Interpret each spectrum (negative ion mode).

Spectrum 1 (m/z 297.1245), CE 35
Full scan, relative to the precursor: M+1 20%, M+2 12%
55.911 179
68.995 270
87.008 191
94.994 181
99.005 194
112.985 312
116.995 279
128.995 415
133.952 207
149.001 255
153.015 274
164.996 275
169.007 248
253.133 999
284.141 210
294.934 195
Best ion formula, uncertain: C17H17N2O3-. A better scan would help confirm this. Some main peaks are unassigned, so the spectrum may be mixed. tR 7.9 min.

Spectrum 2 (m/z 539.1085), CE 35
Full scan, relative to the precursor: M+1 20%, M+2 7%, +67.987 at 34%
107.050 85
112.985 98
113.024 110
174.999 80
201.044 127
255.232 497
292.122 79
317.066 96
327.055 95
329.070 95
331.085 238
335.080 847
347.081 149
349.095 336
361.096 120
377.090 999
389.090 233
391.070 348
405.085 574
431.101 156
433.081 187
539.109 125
No confident match or formula. tR 8.0 min.

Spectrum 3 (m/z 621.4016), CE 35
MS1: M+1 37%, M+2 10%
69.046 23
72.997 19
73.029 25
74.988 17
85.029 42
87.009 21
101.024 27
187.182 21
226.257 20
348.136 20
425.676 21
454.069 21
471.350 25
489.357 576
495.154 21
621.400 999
Best ion formula, uncertain: C35H57O9-. tR 8.4 min.
Fragment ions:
73.029 C3H5O2-
85.029 C4H5O2-
101.024 C4H5O3-
489.357 C30H49O5-
621.400 precursor

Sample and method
Sample origin: Homo sapiens
Instrument: Thermo Orbitrap Fusion Lumos Tribrid
Study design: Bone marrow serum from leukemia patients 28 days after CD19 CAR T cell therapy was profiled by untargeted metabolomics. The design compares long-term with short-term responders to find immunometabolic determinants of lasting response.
Treatment: CD19 CAR T cell therapy
Clinical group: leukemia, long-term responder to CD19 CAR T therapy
Material: bone marrow serum
Method: reversed-phase negative
Time: day 28 after CAR T infusion
Study: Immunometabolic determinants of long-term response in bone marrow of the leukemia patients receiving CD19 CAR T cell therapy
